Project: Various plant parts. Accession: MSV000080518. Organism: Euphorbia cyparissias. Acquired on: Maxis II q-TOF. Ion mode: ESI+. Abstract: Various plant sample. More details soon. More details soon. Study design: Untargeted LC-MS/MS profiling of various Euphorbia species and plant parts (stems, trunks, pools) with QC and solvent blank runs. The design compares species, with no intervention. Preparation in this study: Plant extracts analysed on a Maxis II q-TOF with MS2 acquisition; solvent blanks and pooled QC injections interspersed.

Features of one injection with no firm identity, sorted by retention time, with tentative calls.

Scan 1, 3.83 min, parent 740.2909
- +++, 30-100%: 359.148 [C20H23O6+],479.192 [C24H31O10+]
- ++, 10-30%: 175.074 [C11H11O2+],191.069 [C11H11O3+],235.059 [C12H11O5+],313.142 [C19H21O4+],341.137 [C20H21O5+],401.157,480.192,601.232 [C31H37O12+]
- +, 0-10%: 95.085 [C7H11+],105.034 [C7H5O+],123.080 [C8H11O+],133.066 [C9H9O+],151.077,161.060 [C10H9O2+],173.060 [C11H9O2+],201.053 [C12H9O3+],207.066 [C11H11O4+],285.151,295.134 [C19H19O3+],313.089,331.152 [C19H23O5+],360.150,373.168,419.170,461.189 [C17H33O14+],602.231 [C34H36NO9+]
Call: [M+NH4]+ of C38H42O14; probably Kansuinine B, C=C1C(OC(=O)c2ccccc2)C(O)C(=O)C(C)(C)C2OC2C(C)C(=O)C2(OC(C)=O)C(C1OC(=O)c1ccccc1)C(OC(C)=O)C(C)(O)C2O or a near isomer. Likely class: Carboxylic acids and derivatives. Estimated probability 0.78.
Chance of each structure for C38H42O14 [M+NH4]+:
Kansuinine B, C=C1C(OC(=O)c2ccccc2)C(O)C(=O)C(C)(C)C2OC2C(C)C(=O)C2(OC(C)=O)C(C1OC(=O)c1ccccc1)C(OC(C)=O)C(C)(O)C2O, p=0.23
other, p=0.77

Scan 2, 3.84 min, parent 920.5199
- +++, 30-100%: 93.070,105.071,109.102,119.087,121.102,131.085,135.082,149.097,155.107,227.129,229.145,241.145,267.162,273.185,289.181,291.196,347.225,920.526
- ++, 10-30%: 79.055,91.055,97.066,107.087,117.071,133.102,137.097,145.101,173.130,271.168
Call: Low-mass fragments fit 109.102 C8H13+, 107.087 C8H11+, 79.055 C6H7+. No confident formula. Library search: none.

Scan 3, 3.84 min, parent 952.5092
- +++, 30-100%: 79.055 [C6H7+],81.071 [C6H9+],91.053 [C7H7+],93.069 [C7H9+],95.085 [C7H11+],105.070 [C8H9+],107.086 [C8H11+],109.065 [C7H9O+],109.100 [C8H13+],119.086 [C9H11+],121.101,125.098,131.088,133.103,135.081 [C9H11O+],137.095 [C9H13O+],145.102 [C11H13+],149.102,161.098,163.112 [C11H15O+],173.100,227.130,229.145,241.141 [C13H21O4+],255.165,267.163,273.184 [C18H25O2+],952.515 [precursor]
Call: Best ion formula, uncertain: C45H78NO20+. A better scan would help confirm this. Estimated probability 0.71.

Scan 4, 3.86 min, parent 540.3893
- +++, 30-100%: 203.180 [C15H23+],207.174 [C14H23O+],329.246,399.287,471.345,489.354
- ++, 10-30%: 95.086 [C7H11+],107.086 [C8H11+],109.101 [C8H13+],119.085 [C9H11+],121.101,133.101,135.117 [C10H15+],147.116 [C11H15+],161.131 [C12H17+],165.092 [C10H13O2+],175.147 [C13H19+],189.164 [C14H21+],191.107 [C12H15O2+],191.177 [C14H23+],363.267,381.277,453.336,472.357 [C26H50NO6+ (C4H4O lost)],490.359,505.352 [C30H49O6+ (H2O + NH3 lost)],523.365 [C30H51O7+ (NH3 lost)],540.391 [precursor]
Call: The ion is C30H54NO7+. Estimated probability 0.99.

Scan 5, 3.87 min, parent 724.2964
- +++, 30-100%: 297.148 [C19H21O3+],315.158 [C19H23O4+],325.143 [C20H21O4+],343.155 [C20H23O5+],435.201 [C23H31O8+],463.196 [C24H31O9+],585.234 [C31H37O11+]
- ++, 10-30%: 105.033 [C7H5O+],123.080 [C8H11O+],191.070 [C11H11O3+],201.054 [C12H9O3+],219.066 [C12H11O4+],261.077 [C14H13O5+],269.153 [C18H21O2+],279.084 [C14H15O6+],279.138 [C19H19O2+],357.169 [C21H25O5+],375.181,385.164 [C22H25O6+],403.174 [C22H27O7+],464.200
- +, 0-10%: 173.059 [C11H9O2+],231.103,298.151,339.107 [C16H19O8+],417.193,445.186,586.236
Call: Tentatively C=C1C(OC(=O)c2ccccc2)C(O)C(=O)C(C)(C)C=CC(C)C(=O)C2(OC(C)=O)C(C1OC(=O)c1ccccc1)C(OC(C)=O)C(C)(O)C2O or a related isomer (C38H42O13, [M+NH4]+). Estimated probability 0.51.
Chance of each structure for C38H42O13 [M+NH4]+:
C=C1C(OC(=O)c2ccccc2)C(O)C(=O)C(C)(C)C=CC(C)C(=O)C2(OC(C)=O)C(C1OC(=O)c1ccccc1)C(OC(C)=O)C(C)(O)C2O, p=0.27
other, p=0.73

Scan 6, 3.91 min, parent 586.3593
- +++, 30-100%: 81.070 [C6H9+],83.052,91.058,93.070 [C7H9+],95.051,95.085 [C7H11+],105.032 [C7H5O+],105.071 [C8H9+],107.085 [C8H11+],109.065 [C7H9O+],109.100 [C8H13+],117.068 [C9H9+],125.096 [C8H13O+],131.084 [C10H11+],133.098,135.080 [C9H11O+],143.084 [C11H11+],145.102 [C11H13+],147.081 [C10H11O+],149.094 [C10H13O+],159.116 [C12H15+],161.098,161.131 [C12H17+],165.094,175.109 [C12H15O+],185.130,197.132 [C15H17+],586.354 [precursor]
Call: Best ion formula, uncertain: C30H52NO10+. A better scan would help confirm this. Estimated probability 0.70.

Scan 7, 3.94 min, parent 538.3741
- +++, 30-100%: 109.102 [C8H13+],207.174 [C14H23O+],469.330,487.340,538.373 [precursor]
- ++, 10-30%: 107.086 [C8H11+],119.085 [C9H11+],121.101,125.098 [C8H13O+],133.101,135.080 [C9H11O+],135.118 [C10H15+],145.101 [C11H13+],147.117 [C11H15+],149.097 [C10H13O+],159.115,161.133 [C12H17+],175.148 [C13H19+],187.149 [C14H19+],189.163 [C14H21+],193.122 [C12H17O2+],215.177 [C16H23+],217.159 [C15H21O+],470.337,485.332,488.344,503.339 [C30H47O6+ (H2O + NH3 lost)],521.346 [C30H49O7+ (NH3 lost)]
Call: Likely formula C30H48O7 ([M+NH4]+, ion C30H52NO7+). Estimated probability 0.99.

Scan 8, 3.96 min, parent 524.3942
- +++, 30-100%: 109.102 [C8H13+],133.102,135.116 [C10H15+],191.108 [C12H15O2+],201.163 [C15H21+],203.179 [C15H23+],205.121 [C13H17O2+],223.131 [C13H19O3+],395.294 [C27H39O2+],413.305 [C27H41O3+],453.333 [C30H45O3+ (H9NO3 lost)],455.346,471.348 [C30H47O4+ (2 H2O + NH3 lost)],472.350,473.359,489.356 [C30H49O5+ (H2O + NH3 lost)],507.365 [C30H51O6+ (NH3 lost)]
- ++, 10-30%: 139.077,147.118 [C11H15+],163.109,163.147 [C12H19+],173.131 [C13H17+],197.117 [C11H17O3+],207.172 [C14H23O+],269.228 [C20H29+],329.247,437.347,490.360
Call: Best ion formula, uncertain: C30H54NO6+. Estimated probability 0.81.

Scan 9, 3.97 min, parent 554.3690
- +++, 30-100%: 95.085 [C7H11+],105.070 [C8H9+],107.087 [C8H11+],109.101 [C8H13+],119.086 [C9H11+],121.100,133.101,135.117 [C10H15+],145.103,147.116 [C11H15+],159.116 [C12H15+],161.133 [C12H17+],173.131 [C13H17+],175.148 [C13H19+],229.195 [C17H25+],247.204 [C17H27O+],275.199 [C18H27O2+],309.205 [C18H29O4+],554.365 [precursor]
- ++, 10-30%: 93.071 [C7H9+],109.066 [C7H9O+],125.096 [C8H13O+],165.125 [C11H17O+],171.116 [C13H15+],203.179 [C15H23+],503.340,519.367,537.375
Call: Best ion formula, uncertain: C30H52NO8+. Estimated probability 0.84.

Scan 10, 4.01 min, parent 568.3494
- +++, 30-100%: 107.085 [C8H11+],109.102 [C8H13+],121.100,123.079 [C8H11O+],131.085 [C10H11+],141.090 [C8H13O2+],147.081 [C10H11O+],149.096 [C10H13O+],159.116 [C12H15+],161.095 [C11H13O+],171.115 [C13H15+],229.144 [C12H21O4+],568.350 [precursor]
- ++, 10-30%: 79.055 [C6H7+],81.070 [C6H9+],83.050 [C5H7O+],91.056 [C7H7+],93.070 [C7H9+],95.049 [C6H7O+],97.066 [C6H9O+],99.043 [C5H7O2+],105.069 [C8H9+],119.086 [C9H11+],125.098 [C8H13O+],135.080 [C9H11O+],143.085 [C11H11+],145.102 [C11H13+],157.101 [C12H13+]
Call: Best ion formula, uncertain: C30H50NO9+. Another ion of the same compound would help confirm this. Estimated probability 0.73.

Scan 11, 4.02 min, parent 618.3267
- +++, 30-100%: 105.033,309.152 [C13H25O8+],327.160 [C20H23O4+],345.169,467.208,469.221 [C25H34NaO7+],485.215 [C25H34NaO8+]
- ++, 10-30%: 107.084,121.064,135.081 [C9H11O+],149.097 [C10H13O+],165.090,175.117,179.106,219.100,221.125,265.156,281.153,283.170 [C19H23O2+],285.148,291.136,299.169 [C12H27O8+],301.181 [C19H25O3+],311.163,317.170 [C17H26NaO4+],329.172,347.182,363.182 [C20H27O6+]
Call: Best ion formula, uncertain: C31H49NNaO10+. Another ion of the same compound would help confirm this. Estimated probability 0.59.

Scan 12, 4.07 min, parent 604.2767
- +++, 30-100%: 105.034 [C7H5O+ benzoyl],299.164 [C19H23O3+],327.160,345.171,387.179 [C22H27O6+]
- ++, 10-30%: 133.101,165.092 [C10H13O2+],175.074 [C11H11O2+],203.070 [C12H11O3+],235.132 [C14H19O3+],271.168 [C18H23O2+],281.155 [C19H21O2+],309.152 [C13H25O8+],359.184 [C21H27O5+],449.191,509.211 [C29H33O8+ (C2H9NO3 lost)],527.226 [C29H35O9+ (C2H7NO2 lost)]
- +, 0-10%: 95.085 [C7H11+],105.070 [C8H9+],133.065 [C9H9O+],151.076 [C9H11O2+],231.063 [C13H11O4+],241.123 [C16H17O2+],253.158 [C18H21O+],255.103 [C16H15O3+],317.176 [C19H25O4+],405.192 [C22H29O7+],569.239 [C31H37O10+ (H2O + NH3 lost)]
Call: [M+NH4]+ of C31H38O11, probably Baccatin III, CC(=O)OC1=C2C(C)C(O)CC(O)(C(OC(=O)c3ccccc3)C3C4(OC(C)=O)COC4CC(O)C3(C)C1=O)C2(C)C. Likely class: Prenol lipids. Estimated probability 0.74.
Chance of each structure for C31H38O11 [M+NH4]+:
Baccatin III, CC(=O)OC1=C2C(C)C(O)CC(O)(C(OC(=O)c3ccccc3)C3C4(OC(C)=O)COC4CC(O)C3(C)C1=O)C2(C)C, p=0.74
CC(=O)OC12COC1CC(O)C1(C)C(=O)C(O)C3=C(C)C(O)CC(OC(C)=O)(C(OC(=O)c4ccccc4)C21)C3(C)C, p=0.04
other, p=0.22

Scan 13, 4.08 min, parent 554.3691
- +++, 30-100%: 105.035 [C7H5O+],107.085 [C8H11+],109.102 [C8H13+],119.085 [C9H11+],121.101,135.117 [C10H15+],145.101 [C11H13+],147.116 [C11H15+],149.095 [C10H13O+],159.113,161.132 [C12H17+],175.149 [C13H19+],247.206 [C17H27O+],275.200 [C18H27O2+],309.204 [C18H29O4+],485.327,554.369 [precursor]
- ++, 10-30%: 95.084 [C7H11+],105.069 [C8H9+],125.096 [C8H13O+],133.102,149.135,157.101 [C12H13+],165.127 [C11H17O+],173.133 [C13H17+],229.197,293.209 [C18H29O3+],503.340
Call: Best ion formula, uncertain: C30H52NO8+. Estimated probability 0.84.

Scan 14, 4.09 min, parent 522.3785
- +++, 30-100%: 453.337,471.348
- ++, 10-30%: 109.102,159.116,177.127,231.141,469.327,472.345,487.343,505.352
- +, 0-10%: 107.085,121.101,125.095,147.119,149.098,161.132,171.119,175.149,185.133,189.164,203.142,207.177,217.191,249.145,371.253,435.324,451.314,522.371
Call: Likely formula C30H48O6 ([M+NH4]+, ion C30H52NO6+).

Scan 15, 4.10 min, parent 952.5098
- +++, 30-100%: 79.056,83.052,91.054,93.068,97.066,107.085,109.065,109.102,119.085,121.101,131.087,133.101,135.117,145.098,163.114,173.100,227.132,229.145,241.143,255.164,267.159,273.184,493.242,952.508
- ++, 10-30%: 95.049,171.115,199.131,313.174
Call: Low-mass fragments fit 109.102 C8H13+. No confident formula. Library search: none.

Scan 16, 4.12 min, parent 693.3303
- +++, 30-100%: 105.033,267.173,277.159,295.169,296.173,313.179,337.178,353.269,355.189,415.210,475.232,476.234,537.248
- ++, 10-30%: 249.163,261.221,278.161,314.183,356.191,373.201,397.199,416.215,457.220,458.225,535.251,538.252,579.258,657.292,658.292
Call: Mass differences fit H2O + NH3 to 658.292. No confident formula. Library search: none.

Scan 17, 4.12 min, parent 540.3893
- +++, 30-100%: 109.101 [C8H13+],203.180 [C15H23+],329.246,399.288,471.348,489.357
- ++, 10-30%: 107.085 [C8H11+],109.064 [C7H9O+],119.085 [C9H11+],121.100,123.119,133.101,135.116 [C10H15+],147.117 [C11H15+],159.117 [C12H15+],173.133 [C13H17+],175.147 [C13H19+],189.162 [C14H21+],191.105 [C12H15O2+],207.175 [C14H23O+],355.263,363.267,381.280 [C19H41O7+],455.349,472.356,490.362,523.362 [C30H51O7+ (NH3 lost)],540.392 [precursor]
Call: Likely formula C30H50O7 ([M+NH4]+, ion C30H54NO7+). Estimated probability 0.97.

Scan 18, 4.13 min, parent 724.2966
- +++, 30-100%: 297.149 [C19H21O3+],315.159 [C19H23O4+],325.143 [C20H21O4+],343.154 [C20H23O5+],435.202,463.196 [C24H31O9+],585.234 [C31H37O11+]
- ++, 10-30%: 105.034 [C7H5O+],123.081 [C8H11O+],191.070 [C11H11O3+],201.055 [C12H9O3+],219.065 [C12H11O4+],269.153 [C18H21O2+],279.086 [C14H15O6+],279.137 [C19H19O2+],339.107 [C16H19O8+],357.170 [C21H25O5+],375.180 [C21H27O6+],385.163 [C22H25O6+],403.174 [C22H27O7+],464.200
- +, 0-10%: 251.142 [C18H19O+],261.076 [C14H13O5+],298.150,417.191 [C23H29O7+],436.206,445.184 [C24H29O8+],586.238
Call: Tentatively C=C1C(OC(=O)c2ccccc2)C(O)C(=O)C(C)(C)C=CC(C)C(=O)C2(OC(C)=O)C(C1OC(=O)c1ccccc1)C(OC(C)=O)C(C)(O)C2O or a related isomer (C38H42O13, [M+NH4]+). Estimated probability 0.51.
Chance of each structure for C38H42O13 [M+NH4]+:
C=C1C(OC(=O)c2ccccc2)C(O)C(=O)C(C)(C)C=CC(C)C(=O)C2(OC(C)=O)C(C1OC(=O)c1ccccc1)C(OC(C)=O)C(C)(O)C2O, p=0.27
other, p=0.73

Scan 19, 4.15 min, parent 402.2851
- +++, 30-100%: 259.205 [C18H27O+],351.252
- ++, 10-30%: 119.087 [C9H11+],121.101,133.102,135.117 [C10H15+],147.116 [C11H15+],149.132 [C11H17+],159.116 [C12H15+],161.132 [C12H17+],173.133 [C13H17+],229.143 [C12H21O4+],241.194 [C18H25+],269.174 [C15H25O4+],275.200 [C18H27O2+],309.206 [C18H29O4+ (C3H11NO2 lost)],333.239,352.255
- +, 0-10%: 91.054 [C7H7+],93.069 [C7H9+],95.085 [C7H11+],107.084 [C8H11+],109.100 [C8H13+],117.070 [C9H9+],171.117 [C13H15+],175.149 [C13H19+],185.132 [C14H17+],277.219 [C18H29O2+]
Call: Likely formula C21H36O6 ([M+NH4]+, ion C21H40NO6+). Estimated probability 0.98.
